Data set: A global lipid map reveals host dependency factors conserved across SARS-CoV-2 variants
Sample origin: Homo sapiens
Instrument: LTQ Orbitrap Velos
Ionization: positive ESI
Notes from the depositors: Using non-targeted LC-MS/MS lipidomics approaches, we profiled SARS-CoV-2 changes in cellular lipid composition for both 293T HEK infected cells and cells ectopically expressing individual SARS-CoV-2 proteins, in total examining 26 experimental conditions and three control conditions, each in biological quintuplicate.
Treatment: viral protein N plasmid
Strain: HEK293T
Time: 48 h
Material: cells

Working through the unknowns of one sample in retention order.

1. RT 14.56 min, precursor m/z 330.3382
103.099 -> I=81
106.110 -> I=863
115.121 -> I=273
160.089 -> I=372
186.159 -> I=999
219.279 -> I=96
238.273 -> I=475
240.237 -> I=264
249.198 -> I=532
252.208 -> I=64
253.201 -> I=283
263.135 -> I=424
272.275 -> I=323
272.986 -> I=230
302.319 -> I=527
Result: Ion formula probably C20H44NO2+. Some main peaks are unassigned, so the spectrum may be mixed.

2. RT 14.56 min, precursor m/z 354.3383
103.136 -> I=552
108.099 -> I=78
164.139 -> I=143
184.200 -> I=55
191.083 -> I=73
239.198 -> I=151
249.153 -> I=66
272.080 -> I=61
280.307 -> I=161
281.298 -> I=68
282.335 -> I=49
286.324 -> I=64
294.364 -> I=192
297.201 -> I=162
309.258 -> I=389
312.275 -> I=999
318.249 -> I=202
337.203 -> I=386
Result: Ion formula probably C22H44NO2+. Some main peaks are unassigned, so the spectrum may be mixed.

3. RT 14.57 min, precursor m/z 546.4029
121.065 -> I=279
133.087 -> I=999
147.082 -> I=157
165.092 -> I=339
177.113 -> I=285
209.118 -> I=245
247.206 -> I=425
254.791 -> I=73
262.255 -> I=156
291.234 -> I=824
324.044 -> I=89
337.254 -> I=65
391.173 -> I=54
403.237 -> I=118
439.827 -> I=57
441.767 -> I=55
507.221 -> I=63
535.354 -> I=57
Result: Tentatively CCCCCCCCCc1ccc(OCCOCCOCCOCCOCCOCCOCCO)cc1 or a related isomer (C29H52O8, [M+NH4]+).
Annotated peaks: 121.065 = C8H9O+; 147.082 = C10H11O+; 165.092 = C10H13O2+; 209.118 = C12H17O3+; 247.206 = C17H27O+; 291.234 = C19H31O2+
Candidates for C29H52O8 [M+NH4]+, with the chance of each: CCCCCCCCCc1ccc(OCCOCCOCCOCCOCCOCCOCCO)cc1 0.21; CCCCCCC(C)(C)c1ccc(OCCOCCOCCOCCOCCOCCOCCO)cc1 0.17; other 0.62

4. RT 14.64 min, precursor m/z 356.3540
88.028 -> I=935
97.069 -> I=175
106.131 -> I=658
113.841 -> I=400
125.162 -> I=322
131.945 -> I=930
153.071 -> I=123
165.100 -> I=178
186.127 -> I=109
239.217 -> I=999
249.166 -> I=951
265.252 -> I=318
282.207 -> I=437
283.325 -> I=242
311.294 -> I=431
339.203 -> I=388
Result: Ion formula C22H46NO2+; adduct and structure open.

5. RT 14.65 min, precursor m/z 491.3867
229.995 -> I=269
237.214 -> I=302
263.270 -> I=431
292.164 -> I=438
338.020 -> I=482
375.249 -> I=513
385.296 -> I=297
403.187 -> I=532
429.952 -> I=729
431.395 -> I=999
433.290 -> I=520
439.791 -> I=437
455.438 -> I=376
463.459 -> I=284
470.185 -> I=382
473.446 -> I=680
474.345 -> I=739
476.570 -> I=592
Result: Ion formula C29H51N2O4+; adduct and structure open. A better scan would help confirm this. Some main peaks are unassigned, so the spectrum may be mixed.

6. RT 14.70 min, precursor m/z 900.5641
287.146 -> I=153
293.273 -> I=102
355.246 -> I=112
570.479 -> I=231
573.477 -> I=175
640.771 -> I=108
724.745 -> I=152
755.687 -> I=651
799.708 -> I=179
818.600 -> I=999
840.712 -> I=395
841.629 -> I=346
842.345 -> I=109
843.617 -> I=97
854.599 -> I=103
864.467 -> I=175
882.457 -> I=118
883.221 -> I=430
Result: Ion formula probably C47H83NO13P+. A better scan would help confirm this. Some main peaks are unassigned, so the spectrum may be mixed.

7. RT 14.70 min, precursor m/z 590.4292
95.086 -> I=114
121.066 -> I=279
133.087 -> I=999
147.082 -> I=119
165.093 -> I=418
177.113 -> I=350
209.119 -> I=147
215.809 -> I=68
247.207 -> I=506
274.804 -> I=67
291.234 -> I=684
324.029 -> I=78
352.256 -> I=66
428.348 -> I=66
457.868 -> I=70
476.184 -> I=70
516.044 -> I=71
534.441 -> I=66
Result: Tentatively CCCCCCCCCc1ccc(OCCOCCOCCOCCOCCOCCOCCOCCO)cc1 or a related isomer (C31H56O9, [M+NH4]+).
Annotated peaks: 95.086 = C7H11+; 121.066 = C8H9O+; 165.093 = C10H13O2+; 209.119 = C12H17O3+; 247.207 = C17H27O+; 291.234 = C19H31O2+
Candidates for C31H56O9 [M+NH4]+, with the chance of each: CCCCCCCCCc1ccc(OCCOCCOCCOCCOCCOCCOCCOCCO)cc1 0.33; CCC(C)CCC(CC)c1ccc(OCCOCCOCCOCCOCCOCCOCCOCCO)cc1 0.04; CCCCCCC(C)(C)c1ccc(OCCOCCOCCOCCOCCOCCOCCOCCO)cc1 0.04; CCCCC(CCCC)c1ccc(OCCOCCOCCOCCOCCOCCOCCOCCO)cc1 0.03; other 0.56

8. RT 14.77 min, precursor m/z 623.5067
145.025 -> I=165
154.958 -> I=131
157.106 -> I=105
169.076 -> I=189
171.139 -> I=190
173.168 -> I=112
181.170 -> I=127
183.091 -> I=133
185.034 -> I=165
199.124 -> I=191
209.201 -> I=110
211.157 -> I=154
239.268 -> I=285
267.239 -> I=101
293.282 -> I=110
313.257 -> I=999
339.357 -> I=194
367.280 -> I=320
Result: Ion formula C41H67O4+; adduct and structure open. A better scan would help confirm this. Some main peaks are unassigned, so the spectrum may be mixed.

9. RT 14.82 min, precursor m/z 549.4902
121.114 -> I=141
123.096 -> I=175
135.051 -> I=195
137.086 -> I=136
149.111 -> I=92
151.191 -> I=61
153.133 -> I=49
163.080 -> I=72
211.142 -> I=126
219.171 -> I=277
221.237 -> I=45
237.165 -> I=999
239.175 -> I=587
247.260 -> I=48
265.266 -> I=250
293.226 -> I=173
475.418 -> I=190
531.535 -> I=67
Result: Ion formula probably C35H65O4+. Some main peaks are unassigned, so the spectrum may be mixed.

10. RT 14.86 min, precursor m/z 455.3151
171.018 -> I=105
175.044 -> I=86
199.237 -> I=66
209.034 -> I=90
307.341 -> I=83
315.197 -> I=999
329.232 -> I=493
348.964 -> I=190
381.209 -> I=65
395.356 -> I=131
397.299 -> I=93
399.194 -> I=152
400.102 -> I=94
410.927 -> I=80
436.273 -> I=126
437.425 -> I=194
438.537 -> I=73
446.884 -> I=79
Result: Ion formula probably C27H44NaO4+. Another ion of the same compound would help confirm this.

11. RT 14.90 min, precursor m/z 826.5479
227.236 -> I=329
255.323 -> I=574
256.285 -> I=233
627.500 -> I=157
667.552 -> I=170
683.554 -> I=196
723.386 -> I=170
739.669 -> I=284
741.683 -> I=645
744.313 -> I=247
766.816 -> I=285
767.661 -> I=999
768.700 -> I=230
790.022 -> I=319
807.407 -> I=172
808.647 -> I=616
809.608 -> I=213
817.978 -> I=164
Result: Ion formula probably C41H81NO13P+. Another ion of the same compound would help confirm this. Some main peaks are unassigned, so the spectrum may be mixed.

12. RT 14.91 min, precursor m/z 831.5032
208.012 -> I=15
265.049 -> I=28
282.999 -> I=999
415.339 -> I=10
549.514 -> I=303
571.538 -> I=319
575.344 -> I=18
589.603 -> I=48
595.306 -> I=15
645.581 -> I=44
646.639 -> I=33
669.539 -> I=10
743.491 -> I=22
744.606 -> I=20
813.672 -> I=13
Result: Probably PI 32:1, C41H77O13P, as [M+Na]+. A better scan would help confirm this.

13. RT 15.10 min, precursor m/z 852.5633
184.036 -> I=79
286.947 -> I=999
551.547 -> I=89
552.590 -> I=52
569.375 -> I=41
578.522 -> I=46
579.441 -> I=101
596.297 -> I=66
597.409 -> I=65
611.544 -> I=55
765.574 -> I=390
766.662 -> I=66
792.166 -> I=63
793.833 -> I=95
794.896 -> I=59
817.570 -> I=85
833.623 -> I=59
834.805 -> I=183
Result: Ion formula probably C43H83NO13P+. Another ion of the same compound would help confirm this.

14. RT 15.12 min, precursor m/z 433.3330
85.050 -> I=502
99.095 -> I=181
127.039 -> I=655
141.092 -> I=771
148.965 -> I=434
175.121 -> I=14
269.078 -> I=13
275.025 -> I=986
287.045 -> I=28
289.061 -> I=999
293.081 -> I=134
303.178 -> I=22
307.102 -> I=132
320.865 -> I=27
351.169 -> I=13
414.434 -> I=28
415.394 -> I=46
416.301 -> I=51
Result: Ion formula C27H45O4+; adduct and structure open. A better scan would help confirm this. Some main peaks are unassigned, so the spectrum may be mixed.

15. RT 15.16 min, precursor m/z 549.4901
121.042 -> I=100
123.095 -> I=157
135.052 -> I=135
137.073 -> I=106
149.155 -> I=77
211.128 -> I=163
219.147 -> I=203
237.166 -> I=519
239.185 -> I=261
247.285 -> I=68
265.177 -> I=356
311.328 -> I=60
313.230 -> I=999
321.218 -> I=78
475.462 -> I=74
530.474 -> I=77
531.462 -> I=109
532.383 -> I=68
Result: Ion formula C35H65O4+; adduct and structure open. A better scan would help confirm this. Some main peaks are unassigned, so the spectrum may be mixed.

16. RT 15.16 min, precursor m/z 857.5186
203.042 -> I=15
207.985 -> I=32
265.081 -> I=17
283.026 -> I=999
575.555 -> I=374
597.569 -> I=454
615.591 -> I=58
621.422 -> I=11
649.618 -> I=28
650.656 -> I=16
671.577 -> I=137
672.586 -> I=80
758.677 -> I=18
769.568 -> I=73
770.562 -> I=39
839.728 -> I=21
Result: A weak lead: PI 34:2, C43H79O13P, [M+Na]+. A better scan would help confirm this.

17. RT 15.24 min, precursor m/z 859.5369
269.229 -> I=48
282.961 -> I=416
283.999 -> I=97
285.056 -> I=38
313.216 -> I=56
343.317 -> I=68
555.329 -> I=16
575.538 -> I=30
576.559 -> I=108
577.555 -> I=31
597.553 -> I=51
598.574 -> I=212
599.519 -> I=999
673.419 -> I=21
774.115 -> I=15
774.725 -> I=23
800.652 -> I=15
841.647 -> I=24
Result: Ion C45H80O13P+, likely [M+H]+ of C45H79O13P; structure open. A better scan would help confirm this.
Annotated peaks: 313.216 = C14H34O5P+; 599.519 = C36H72O4P+

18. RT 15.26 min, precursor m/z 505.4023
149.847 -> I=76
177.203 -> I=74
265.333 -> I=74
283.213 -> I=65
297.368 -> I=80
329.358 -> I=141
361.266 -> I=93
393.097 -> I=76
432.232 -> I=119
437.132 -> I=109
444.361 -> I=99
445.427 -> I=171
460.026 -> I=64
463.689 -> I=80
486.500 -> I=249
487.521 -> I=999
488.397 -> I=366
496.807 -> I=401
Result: Ion formula probably C30H53N2O4+. A better scan would help confirm this. Some main peaks are unassigned, so the spectrum may be mixed.

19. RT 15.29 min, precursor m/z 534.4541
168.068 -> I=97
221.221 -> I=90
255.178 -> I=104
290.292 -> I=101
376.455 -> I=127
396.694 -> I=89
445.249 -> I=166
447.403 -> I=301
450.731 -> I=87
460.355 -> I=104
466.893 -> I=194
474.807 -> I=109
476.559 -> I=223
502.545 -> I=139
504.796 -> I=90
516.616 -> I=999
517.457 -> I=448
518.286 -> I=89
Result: Ion formula probably C33H60NO4+. A better scan would help confirm this. Some main peaks are unassigned, so the spectrum may be mixed.

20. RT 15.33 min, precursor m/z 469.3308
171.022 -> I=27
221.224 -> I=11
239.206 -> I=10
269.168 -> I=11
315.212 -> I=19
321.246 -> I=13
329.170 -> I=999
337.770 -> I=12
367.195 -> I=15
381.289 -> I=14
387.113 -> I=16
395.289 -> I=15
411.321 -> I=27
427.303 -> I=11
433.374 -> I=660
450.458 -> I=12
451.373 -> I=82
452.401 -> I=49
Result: Ion formula probably C28H46NaO4+. A better scan would help confirm this.

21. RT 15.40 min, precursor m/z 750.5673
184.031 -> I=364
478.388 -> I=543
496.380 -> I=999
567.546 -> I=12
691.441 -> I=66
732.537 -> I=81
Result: Ion C40H81NO9P+, likely [M+H]+ of C40H80NO9P; structure open. Likely class: Glycerophospholipids. A better scan would help confirm this.
Annotated peaks: 496.380 = C25H55NO6P+

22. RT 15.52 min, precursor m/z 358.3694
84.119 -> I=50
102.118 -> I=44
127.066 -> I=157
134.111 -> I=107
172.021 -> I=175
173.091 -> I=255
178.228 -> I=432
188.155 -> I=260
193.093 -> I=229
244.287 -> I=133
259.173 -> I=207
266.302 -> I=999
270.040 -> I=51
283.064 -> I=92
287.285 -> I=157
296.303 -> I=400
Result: Ion formula probably C22H48NO2+.

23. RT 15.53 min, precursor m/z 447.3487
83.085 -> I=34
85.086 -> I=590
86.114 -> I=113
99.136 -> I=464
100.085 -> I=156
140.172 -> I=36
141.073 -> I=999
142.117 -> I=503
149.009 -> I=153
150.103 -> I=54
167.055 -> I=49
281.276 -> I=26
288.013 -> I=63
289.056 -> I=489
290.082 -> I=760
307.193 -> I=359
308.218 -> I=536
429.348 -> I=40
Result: Ion formula probably C28H47O4+. Some main peaks are unassigned, so the spectrum may be mixed.

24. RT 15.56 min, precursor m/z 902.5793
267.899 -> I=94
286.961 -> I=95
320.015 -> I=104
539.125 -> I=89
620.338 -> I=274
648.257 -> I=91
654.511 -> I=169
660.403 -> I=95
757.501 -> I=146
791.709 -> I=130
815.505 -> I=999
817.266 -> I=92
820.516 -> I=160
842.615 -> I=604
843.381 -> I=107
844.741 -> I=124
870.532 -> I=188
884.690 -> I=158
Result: Ion formula probably C47H85NO13P+. A better scan would help confirm this.

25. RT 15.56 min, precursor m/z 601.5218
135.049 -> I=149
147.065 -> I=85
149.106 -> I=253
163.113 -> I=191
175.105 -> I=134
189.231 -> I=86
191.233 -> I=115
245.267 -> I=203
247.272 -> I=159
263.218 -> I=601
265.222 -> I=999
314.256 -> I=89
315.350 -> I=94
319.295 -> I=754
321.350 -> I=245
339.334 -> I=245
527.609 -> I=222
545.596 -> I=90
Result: Ion formula probably C39H69O4+. Some main peaks are unassigned, so the spectrum may be mixed.
